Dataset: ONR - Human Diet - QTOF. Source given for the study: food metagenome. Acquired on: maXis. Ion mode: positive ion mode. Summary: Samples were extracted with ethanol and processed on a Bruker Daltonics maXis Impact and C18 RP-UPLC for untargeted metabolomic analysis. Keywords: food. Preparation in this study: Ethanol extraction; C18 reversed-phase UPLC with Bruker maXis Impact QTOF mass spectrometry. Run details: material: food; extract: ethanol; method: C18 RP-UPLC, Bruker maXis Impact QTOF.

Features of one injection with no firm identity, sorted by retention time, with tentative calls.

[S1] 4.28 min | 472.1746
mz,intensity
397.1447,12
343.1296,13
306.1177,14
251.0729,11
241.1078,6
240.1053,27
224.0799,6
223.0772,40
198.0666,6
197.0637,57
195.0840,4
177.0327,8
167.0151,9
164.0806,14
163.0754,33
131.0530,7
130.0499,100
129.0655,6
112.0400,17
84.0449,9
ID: [M+H]+ of C20H29N3O8S; a weak lead is CC(C)(C)c1cc(O)c(SCC(NC(=O)CCC(N)C(=O)O)C(=O)NCC(=O)O)cc1O or something close to it. Class: Carboxylic acids and derivatives. (p = 0.51).
Chance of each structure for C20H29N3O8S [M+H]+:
- CC(C)(C)c1cc(O)c(SCC(NC(=O)CCC(N)C(=O)O)C(=O)NCC(=O)O)cc1O, p=12%
- other, p=88%
Peak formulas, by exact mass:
- 343.1296 C18H19N2O5+
- 306.1177 C12H20NO8+
- 240.1053 C12H18NO2S+
- 223.0772 C10H13N3OS+•
- 197.0637 C10H13O2S+
- 195.0840 C11H15OS+
- 163.0754 C10H11O2+
- 130.0499 C5H8NO3+
- 129.0655 C5H9N2O2+
- 112.0400 C5H6NO2+
- 84.0449 C4H6NO+

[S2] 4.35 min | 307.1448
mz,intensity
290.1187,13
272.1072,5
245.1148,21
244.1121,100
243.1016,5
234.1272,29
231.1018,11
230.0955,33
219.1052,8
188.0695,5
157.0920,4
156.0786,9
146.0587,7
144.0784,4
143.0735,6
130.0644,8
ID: Tentatively O=C(O)C1Cc2c([nH]c3ccccc23)C(Cc2ccccc2)N1 (C19H18N2O2, [M+H]+). (p = 0.68).
Chance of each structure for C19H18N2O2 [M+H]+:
- O=C(O)C1Cc2c([nH]c3ccccc23)C(Cc2ccccc2)N1, p=68%
- other, p=32%
Peak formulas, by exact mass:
- 290.1187 C19H16NO2+
- 272.1072 C19H14NO+
- 244.1121 C18H14N+
- 234.1272 C17H16N+
- 130.0644 C9H8N+

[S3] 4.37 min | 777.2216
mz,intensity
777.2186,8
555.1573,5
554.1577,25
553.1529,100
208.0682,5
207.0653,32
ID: [M+Na]+ of C34H42O19; a weak lead is COc1cc(C=CC(=O)OC2OC(COC3OC(CO)C(O)C(O)C3O)C(OC(=O)C=Cc3cc(OC)c(O)c(OC)c3)C(O)C2O)cc(OC)c1O or something close to it. Class: Cinnamic acids and derivatives. (p = 0.52).
Chance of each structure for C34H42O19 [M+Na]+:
- 1,2-Disinapoylgentiobiose, COc1cc(C=CC(=O)OC2OC(COC3OC(CO)C(O)C(O)C3O)C(O)C(O)C2OC(=O)C=Cc2cc(OC)c(O)c(OC)c2)cc(OC)c1O, p=21%
- Sibiricose A4, COc1cc(C=CC(=O)OC2C(CO)OC(OC3(CO)OC(CO)C(O)C3OC(=O)C=Cc3cc(OC)c(O)c(OC)c3)C(O)C2O)cc(OC)c1O, p=7%
- COc1cc(C=CC(=O)OCC2OC(OCC3OC(OC(=O)C=Cc4cc(OC)c(O)c(OC)c4)C(O)C(O)C3O)C(O)C(O)C2O)cc(OC)c1O, p=6%
- COc1cc(C=CC(=O)OC2OC(COC3OC(CO)C(O)C(O)C3O)C(OC(=O)C=Cc3cc(OC)c(O)c(OC)c3)C(O)C2O)cc(OC)c1O, p=4%
- 3',6-Disinapoylsucrose, COc1cc(C=CC(=O)OCC2OC(OC3(CO)OC(CO)C(O)C3OC(=O)C=Cc3cc(OC)c(O)c(OC)c3)C(O)C(O)C2O)cc(OC)c1O, p=4%
- other, p=58%
Peak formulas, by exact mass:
- 777.2186 C34H42NaO19+ precursor
- 553.1529 C23H30NaO14+
- 207.0653 C11H11O4+

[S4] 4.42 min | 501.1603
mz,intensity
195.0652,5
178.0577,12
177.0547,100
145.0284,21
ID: C22H29O13+; most likely C22H30O14 as [M+H-H2O]+. No structure assigned. Class: Cinnamic acids and derivatives. (p = 0.88).
Chance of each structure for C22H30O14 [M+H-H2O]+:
- Sibiricose A5, COc1cc(C=CC(=O)OC2C(O)C(CO)OC2(CO)OC2OC(CO)C(O)C(O)C2O)ccc1O, p=8%
- Arillatose B, COc1cc(C=CC(=O)OCC2OC(OC3(CO)OC(CO)C(O)C3O)C(O)C(O)C2O)ccc1O, p=6%
- other, p=86%
Peak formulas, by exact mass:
- 195.0652 C10H11O4+
- 177.0547 C10H9O3+
- 145.0284 C9H5O2+

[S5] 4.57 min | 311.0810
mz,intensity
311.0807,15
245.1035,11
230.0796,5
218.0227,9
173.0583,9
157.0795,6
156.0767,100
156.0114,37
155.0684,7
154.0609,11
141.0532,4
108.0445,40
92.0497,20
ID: Likely Sulfadimethoxine, COc1cc(NS(=O)(=O)c2ccc(N)cc2)nc(OC)n1 (C12H14N4O4S, [M+H]+). Class: Benzene and substituted derivatives. (p = 0.79).
Chance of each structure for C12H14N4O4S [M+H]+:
- Sulfadimethoxine, COc1cc(NS(=O)(=O)c2ccc(N)cc2)nc(OC)n1, p=79%
- sulphamoprine, COc1cc(OC)nc(NS(=O)(=O)c2ccc(N)cc2)n1, p=9%
- Sulfadoxine, COc1ncnc(NS(=O)(=O)c2ccc(N)cc2)c1OC, p=5%
- other, p=7%
Peak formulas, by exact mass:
- 311.0807 C12H15N4O4S+ precursor
- 245.1035 C12H13N4O2+
- 218.0227 C6H8N3O4S+
- 156.0767 C6H10N3O2+
- 156.0114 C6H6NO2S+
- 154.0609 C6H8N3O2+
- 108.0445 C6H6NO+
- 92.0497 C6H6N+

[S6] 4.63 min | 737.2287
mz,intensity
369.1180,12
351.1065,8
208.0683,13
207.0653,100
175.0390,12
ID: C34H41O18+; most likely C34H42O19 as [M+H-H2O]+. No structure assigned. Class: Cinnamic acids and derivatives. (p = 0.95).
Chance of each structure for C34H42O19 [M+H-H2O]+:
- 1,2-Disinapoylgentiobiose, COc1cc(C=CC(=O)OC2OC(COC3OC(CO)C(O)C(O)C3O)C(O)C(O)C2OC(=O)C=Cc2cc(OC)c(O)c(OC)c2)cc(OC)c1O, p=6%
- 3',6-Disinapoylsucrose, COc1cc(C=CC(=O)OCC2OC(OC3(CO)OC(CO)C(O)C3OC(=O)C=Cc3cc(OC)c(O)c(OC)c3)C(O)C(O)C2O)cc(OC)c1O, p=6%
- COc1cc(C=CC(=O)OCC2OC(CO)(OC3OC(CO)C(O)C(OC(=O)C=Cc4cc(OC)c(O)c(OC)c4)C3O)C(O)C2O)cc(OC)c1O, p=3%
- other, p=85%
Peak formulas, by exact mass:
- 369.1180 C17H21O9+
- 207.0653 C11H11O4+
- 175.0390 C10H7O3+

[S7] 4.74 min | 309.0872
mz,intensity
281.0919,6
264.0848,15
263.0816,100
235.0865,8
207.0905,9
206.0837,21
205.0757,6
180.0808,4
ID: Likely Flazin, O=C(O)c1cc2c([nH]c3ccccc32)c(-c2ccc(CO)o2)n1 (C17H12N2O4, [M+H]+). Class: Harmala alkaloids. (p = 0.81).
Chance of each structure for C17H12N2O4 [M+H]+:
- Flazin, O=C(O)c1cc2c([nH]c3ccccc32)c(-c2ccc(CO)o2)n1, p=81%
- other, p=19%
Peak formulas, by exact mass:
- 281.0919 C16H13N2O3+
- 263.0816 C16H11N2O2+
- 235.0865 C15H11N2O+
- 206.0837 C14H10N2+•
- 205.0757 C14H9N2+
- 180.0808 C13H10N+

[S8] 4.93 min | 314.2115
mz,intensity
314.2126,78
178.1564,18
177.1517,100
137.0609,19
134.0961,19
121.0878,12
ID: Low-mass fragments fit 134.0961 C9H12N+. Ranked ion formulas (unconfirmed): C20H28NO2+ (score 0.72, explains 44%). Top candidate: [M+H]+ of C20H27NO2. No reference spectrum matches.

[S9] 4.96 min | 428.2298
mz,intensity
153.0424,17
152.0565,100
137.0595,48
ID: Best ion formula, uncertain: C22H30N5O4+. (p = 0.65).
Peak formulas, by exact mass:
- 153.0424 C7H7NO3+•
- 152.0565 C5H6N5O+
- 137.0595 C8H9O2+

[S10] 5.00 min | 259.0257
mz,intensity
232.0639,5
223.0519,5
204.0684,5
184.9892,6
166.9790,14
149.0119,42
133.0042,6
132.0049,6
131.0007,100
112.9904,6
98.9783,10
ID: Reads as metal adduct ion. (p = 0.82)

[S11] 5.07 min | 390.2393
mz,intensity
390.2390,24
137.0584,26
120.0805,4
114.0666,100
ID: Best ion formula, uncertain: C21H32N3O4+. This ion alone may not settle the call. (p = 0.74).
Peak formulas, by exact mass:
- 390.2390 C21H32N3O4+ precursor
- 137.0584 C6H7N3O+•
- 120.0805 C8H10N+
- 114.0666 C4H8N3O+

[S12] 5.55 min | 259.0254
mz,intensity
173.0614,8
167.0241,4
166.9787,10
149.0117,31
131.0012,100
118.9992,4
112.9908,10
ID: Reads as metal adduct ion. (p = 0.82)

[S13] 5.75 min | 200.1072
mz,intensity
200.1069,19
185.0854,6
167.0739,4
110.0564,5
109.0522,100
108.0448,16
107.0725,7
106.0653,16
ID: [M+H]+ of C13H13NO; a weak lead is 3-(4-methylanilino)phenol, Cc1ccc(Nc2cccc(O)c2)cc1 or something close to it. Class: Benzene and substituted derivatives. (p = 0.51).
Peak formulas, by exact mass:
- 200.1069 C13H14NO+ precursor
- 109.0522 C6H7NO+•
- 108.0448 C6H6NO+
- 106.0653 C7H8N+

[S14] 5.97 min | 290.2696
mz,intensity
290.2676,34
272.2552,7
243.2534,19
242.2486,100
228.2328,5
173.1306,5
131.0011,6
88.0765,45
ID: Best ion formula, uncertain: C16H36NO3+. (p = 0.50).
Chance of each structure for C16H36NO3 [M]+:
- dodecyl-hydroxy-bis(2-hydroxyethyl)azanium, CCCCCCCCCCCC[N+](O)(CCO)CCO, p=43%
- other, p=57%
Peak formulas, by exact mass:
- 290.2676 C16H36NO3+ precursor
- 242.2486 C15H32NO+
- 228.2328 C14H30NO+
- 88.0765 C4H10NO+

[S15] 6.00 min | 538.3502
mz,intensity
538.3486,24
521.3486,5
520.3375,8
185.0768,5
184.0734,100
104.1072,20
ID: Probably LPC 18:1;O, C26H52NO8P, as [M+H]+. (p = 0.90).
Peak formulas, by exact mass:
- 538.3486 C26H53NO8P+ precursor
- 184.0734 C5H15NO4P+
- 104.1072 C5H14NO+

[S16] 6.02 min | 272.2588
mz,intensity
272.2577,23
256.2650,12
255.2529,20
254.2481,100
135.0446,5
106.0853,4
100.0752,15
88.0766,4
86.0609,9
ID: The ion is C16H34NO2+. A better scan would help confirm this. (p = 0.96).
Peak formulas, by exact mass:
- 272.2577 C16H34NO2+ precursor
- 254.2481 C16H32NO+
- 100.0752 C5H10NO+
- 88.0766 C4H10NO+
- 86.0609 C4H8NO+

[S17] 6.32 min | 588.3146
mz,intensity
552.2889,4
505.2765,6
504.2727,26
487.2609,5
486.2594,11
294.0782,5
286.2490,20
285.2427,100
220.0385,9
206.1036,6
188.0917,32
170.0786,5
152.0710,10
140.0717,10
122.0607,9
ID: C25H51NO12P+; most likely C25H50NO12P as [M+H]+. No structure assigned. Class: Glycerophospholipids. (p = 0.70).
Peak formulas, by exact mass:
- 504.2727 C24H43NO8P+
- 285.2427 C17H33O3+
- 188.0917 C8H14NO4+
- 152.0710 C8H10NO2+
- 140.0717 C7H10NO2+
- 122.0607 C7H8NO+

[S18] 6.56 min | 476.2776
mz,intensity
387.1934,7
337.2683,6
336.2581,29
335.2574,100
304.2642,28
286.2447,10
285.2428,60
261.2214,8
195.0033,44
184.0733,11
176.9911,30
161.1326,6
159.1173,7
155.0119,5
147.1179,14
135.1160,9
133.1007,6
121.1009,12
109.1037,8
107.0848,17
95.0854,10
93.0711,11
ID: Best ion formula, uncertain: C23H43NO7P+. Class: Glycerophospholipids. A better scan would help confirm this. (p = 0.83).
Peak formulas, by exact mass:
- 387.1934 C19H32O6P+
- 335.2574 C21H35O3+
- 304.2642 C20H34NO+
- 285.2428 C17H33O3+
- 261.2214 C18H29O+
- 184.0733 C5H15NO4P+
- 161.1326 C12H17+
- 159.1173 C12H15+
- 147.1179 C11H15+
- 135.1160 C10H15+
- 133.1007 C10H13+
- 121.1009 C9H13+
- 107.0848 C8H11+
- 95.0854 C7H11+

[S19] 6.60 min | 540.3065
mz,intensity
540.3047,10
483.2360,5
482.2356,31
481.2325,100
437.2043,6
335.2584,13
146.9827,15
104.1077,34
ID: C26H48NNaO7P+; most likely C26H48NO7P as [M+Na]+. No structure assigned. Class: Glycerophospholipids. (p = 0.97).
Peak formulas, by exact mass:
- 540.3047 C26H48NNaO7P+ precursor
- 481.2325 C23H39NaO7P+
- 335.2584 C21H35O3+
- 146.9827 C2H5NaO4P+
- 104.1077 C5H14NO+

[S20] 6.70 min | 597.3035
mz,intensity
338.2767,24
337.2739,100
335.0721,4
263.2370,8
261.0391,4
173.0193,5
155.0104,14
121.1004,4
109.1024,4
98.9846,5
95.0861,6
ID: Tentatively the lipid LPI 18:2 (C27H49O12P, [M+H]+). (p = 0.67).
Peak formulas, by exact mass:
- 337.2739 C21H37O3+
- 263.2370 C18H31O+
- 261.0391 C13H9O6+
- 155.0104 C3H8O5P+
- 121.1004 C9H13+
- 98.9846 H4O4P+
- 95.0861 C7H11+

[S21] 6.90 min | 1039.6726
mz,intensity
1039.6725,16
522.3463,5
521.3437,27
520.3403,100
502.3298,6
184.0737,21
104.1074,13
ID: Best ion formula, uncertain: C52H101N2O14P2+. Much of the strong signal is not assigned to this ion.

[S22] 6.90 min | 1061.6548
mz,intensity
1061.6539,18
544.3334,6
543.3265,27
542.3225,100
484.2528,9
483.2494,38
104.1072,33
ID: Best ion formula, uncertain: C52H100N2NaO14P2+. Much of the strong signal is not assigned to this ion.
